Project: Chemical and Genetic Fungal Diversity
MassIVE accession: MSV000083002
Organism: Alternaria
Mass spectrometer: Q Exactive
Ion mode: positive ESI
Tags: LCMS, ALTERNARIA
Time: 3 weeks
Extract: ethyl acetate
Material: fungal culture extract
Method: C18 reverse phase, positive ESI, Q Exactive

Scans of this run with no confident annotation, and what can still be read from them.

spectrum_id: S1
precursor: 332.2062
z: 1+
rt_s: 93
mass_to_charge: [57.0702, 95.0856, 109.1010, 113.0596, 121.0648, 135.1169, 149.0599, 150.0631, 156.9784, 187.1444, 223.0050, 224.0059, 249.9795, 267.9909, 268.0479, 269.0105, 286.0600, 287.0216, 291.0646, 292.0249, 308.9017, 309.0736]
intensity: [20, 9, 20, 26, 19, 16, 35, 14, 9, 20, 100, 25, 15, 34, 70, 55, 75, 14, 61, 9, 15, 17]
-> Ion formula probably C16H30NO6+. This scan alone may not settle the call. Much of the strong signal is not assigned to this ion.

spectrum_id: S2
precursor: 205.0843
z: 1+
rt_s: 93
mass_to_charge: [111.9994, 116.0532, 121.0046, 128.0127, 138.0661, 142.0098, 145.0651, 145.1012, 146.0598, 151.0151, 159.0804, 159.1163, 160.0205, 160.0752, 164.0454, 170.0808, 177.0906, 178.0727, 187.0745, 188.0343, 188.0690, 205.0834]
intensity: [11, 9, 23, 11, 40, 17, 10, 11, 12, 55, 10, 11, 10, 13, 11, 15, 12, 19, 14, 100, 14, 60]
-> Ion formula probably C10H14NaO3+. Another ion of the same compound would help confirm this. Much of the strong signal is not assigned to this ion.

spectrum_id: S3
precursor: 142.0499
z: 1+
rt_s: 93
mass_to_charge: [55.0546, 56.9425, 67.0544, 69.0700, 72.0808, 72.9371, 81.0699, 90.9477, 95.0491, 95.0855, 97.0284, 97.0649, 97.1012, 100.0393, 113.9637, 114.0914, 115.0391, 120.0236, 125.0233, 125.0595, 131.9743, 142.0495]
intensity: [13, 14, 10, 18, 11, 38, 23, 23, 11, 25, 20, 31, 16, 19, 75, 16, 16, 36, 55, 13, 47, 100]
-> The ion is C6H8NO3+. This scan alone may not settle the call.

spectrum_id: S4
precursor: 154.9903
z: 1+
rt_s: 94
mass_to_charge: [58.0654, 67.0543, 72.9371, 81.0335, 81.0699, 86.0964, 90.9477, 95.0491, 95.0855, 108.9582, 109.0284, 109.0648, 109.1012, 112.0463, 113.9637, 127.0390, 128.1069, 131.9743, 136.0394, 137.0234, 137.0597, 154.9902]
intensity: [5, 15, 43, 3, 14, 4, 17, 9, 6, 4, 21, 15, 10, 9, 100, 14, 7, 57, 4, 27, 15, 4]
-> Reads as iron adduct ion (FeC4H7N2O+).

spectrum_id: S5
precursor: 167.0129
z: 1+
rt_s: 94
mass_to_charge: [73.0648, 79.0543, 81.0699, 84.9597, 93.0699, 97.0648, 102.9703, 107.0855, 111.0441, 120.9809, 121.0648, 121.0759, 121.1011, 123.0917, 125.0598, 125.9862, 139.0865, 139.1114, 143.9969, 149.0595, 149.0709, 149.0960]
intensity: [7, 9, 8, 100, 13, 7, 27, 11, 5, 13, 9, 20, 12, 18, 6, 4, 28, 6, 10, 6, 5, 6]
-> Reads as inorganic or metal-containing ion. This scan alone may not settle the call.

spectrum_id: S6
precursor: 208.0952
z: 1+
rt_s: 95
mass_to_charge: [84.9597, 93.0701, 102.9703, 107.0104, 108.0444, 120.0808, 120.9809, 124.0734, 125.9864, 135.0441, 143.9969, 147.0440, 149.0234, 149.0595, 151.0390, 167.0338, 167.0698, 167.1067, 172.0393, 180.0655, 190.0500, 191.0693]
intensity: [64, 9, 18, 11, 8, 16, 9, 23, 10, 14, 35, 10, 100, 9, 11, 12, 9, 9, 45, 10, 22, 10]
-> Ion formula probably C9H15NNaO3+. The call may need more than this one scan. Much of the strong signal is not assigned to this ion.

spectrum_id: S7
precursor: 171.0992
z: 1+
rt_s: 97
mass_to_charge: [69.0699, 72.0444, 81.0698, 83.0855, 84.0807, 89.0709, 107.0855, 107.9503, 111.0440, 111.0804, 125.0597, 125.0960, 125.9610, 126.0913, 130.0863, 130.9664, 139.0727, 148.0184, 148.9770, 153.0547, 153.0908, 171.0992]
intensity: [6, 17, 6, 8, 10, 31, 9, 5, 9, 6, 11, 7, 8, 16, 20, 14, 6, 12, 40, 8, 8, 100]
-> Mass differences fit CH4O to 139.0727. By mass alone: 130.0863 C6H12NO2+, 126.0913 C7H12NO+, 125.0597 C7H9O2+, 111.0440 C6H7O2+. Formula: undetermined. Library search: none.

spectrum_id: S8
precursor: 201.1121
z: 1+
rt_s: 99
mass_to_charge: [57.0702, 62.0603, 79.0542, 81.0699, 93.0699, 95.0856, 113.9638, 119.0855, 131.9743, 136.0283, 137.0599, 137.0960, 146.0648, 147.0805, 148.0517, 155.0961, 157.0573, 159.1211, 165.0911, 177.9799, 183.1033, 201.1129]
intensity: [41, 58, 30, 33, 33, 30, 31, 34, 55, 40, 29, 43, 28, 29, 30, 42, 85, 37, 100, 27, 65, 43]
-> Likely formula C10H16O4 ([M+H]+, ion C10H17O4+).

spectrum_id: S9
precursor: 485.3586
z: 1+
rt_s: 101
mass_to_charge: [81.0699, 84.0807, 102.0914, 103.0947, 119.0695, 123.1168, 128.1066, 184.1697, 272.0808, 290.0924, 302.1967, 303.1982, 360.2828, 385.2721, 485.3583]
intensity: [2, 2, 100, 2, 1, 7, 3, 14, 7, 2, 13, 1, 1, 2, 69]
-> [M+H]+ of C26H48N2O6, probably CC1(C)CC(OC(=O)CCC(=O)OC2CC(C)(C)N(CCO)C(C)(C)C2)CC(C)(C)N1CCO. Class: Piperidines.
Peaks:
- 102.0914 = C5H12NO+
- 123.1168 = C9H15+
- 184.1697 = C11H22NO+ from *C1CC(C)(C)N(CCO)C(C)(C)C1
- 302.1967 = C15H28NO5+ from *OC(=O)CCC(=O)OC1CC(C)(C)N(CCO)C(C)(C)C1
- 485.3583 = precursor
Structure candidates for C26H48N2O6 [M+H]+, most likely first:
- 0.72 CC1(C)CC(OC(=O)CCC(=O)OC2CC(C)(C)N(CCO)C(C)(C)C2)CC(C)(C)N1CCO
- 0.04 CCON1C(C)(C)CC(OC(=O)CCC(=O)OC2CC(C)(C)N(OCC)C(C)(C)C2)CC1(C)C
- 0.24 not listed

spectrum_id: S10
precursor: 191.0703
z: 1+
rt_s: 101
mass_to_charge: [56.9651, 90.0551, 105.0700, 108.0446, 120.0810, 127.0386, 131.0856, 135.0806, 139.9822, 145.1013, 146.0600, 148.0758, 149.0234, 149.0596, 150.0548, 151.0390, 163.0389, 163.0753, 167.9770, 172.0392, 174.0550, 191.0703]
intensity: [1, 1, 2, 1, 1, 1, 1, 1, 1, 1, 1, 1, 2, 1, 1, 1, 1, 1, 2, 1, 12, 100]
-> Ion formula probably C11H11O3+. This scan alone may not settle the call.

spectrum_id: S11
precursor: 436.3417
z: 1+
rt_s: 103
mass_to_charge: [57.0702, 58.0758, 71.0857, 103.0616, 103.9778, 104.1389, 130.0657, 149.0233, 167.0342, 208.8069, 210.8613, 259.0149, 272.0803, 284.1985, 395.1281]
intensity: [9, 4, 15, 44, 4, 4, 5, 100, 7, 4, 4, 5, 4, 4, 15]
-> The ion is C26H46NO4+. This scan alone may not settle the call.
Peaks:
- 57.0702 = C4H9+
- 71.0857 = C5H11+
- 149.0233 = C8H5O3+
- 167.0342 = C8H7O4+

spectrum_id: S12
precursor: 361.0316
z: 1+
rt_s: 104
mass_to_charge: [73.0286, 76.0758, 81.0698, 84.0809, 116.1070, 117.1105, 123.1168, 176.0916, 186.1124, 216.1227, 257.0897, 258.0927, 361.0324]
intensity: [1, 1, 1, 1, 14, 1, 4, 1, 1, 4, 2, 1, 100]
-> By mass alone: 123.1168 C9H15+, 116.1070 C6H14NO+, 84.0809 C5H10N+, 81.0698 C6H9+, 76.0758 C3H10NO+. Formula: undetermined. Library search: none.

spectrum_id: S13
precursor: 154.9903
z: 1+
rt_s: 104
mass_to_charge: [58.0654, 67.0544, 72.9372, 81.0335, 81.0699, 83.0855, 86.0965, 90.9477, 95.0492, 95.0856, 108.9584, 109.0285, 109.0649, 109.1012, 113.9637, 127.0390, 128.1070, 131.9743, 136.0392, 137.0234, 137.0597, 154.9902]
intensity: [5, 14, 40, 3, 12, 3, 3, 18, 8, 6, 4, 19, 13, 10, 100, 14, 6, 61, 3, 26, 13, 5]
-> Reads as iron adduct ion (FeC4H7N2O+).

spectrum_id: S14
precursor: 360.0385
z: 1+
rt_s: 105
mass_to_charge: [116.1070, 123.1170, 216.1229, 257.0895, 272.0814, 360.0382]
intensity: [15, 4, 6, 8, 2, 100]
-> By mass alone: 123.1170 C9H15+, 116.1070 C6H14NO+. Formula: undetermined. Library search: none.

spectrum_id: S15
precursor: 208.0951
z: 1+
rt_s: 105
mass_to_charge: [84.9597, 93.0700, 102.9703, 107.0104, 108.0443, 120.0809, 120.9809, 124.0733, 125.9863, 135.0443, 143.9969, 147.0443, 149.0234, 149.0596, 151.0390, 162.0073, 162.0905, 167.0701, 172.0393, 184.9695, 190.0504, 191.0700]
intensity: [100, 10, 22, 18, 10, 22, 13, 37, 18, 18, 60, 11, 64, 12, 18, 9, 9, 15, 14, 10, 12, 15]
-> Ion formula probably C9H15NNaO3+. Another ion of the same compound would help confirm this.
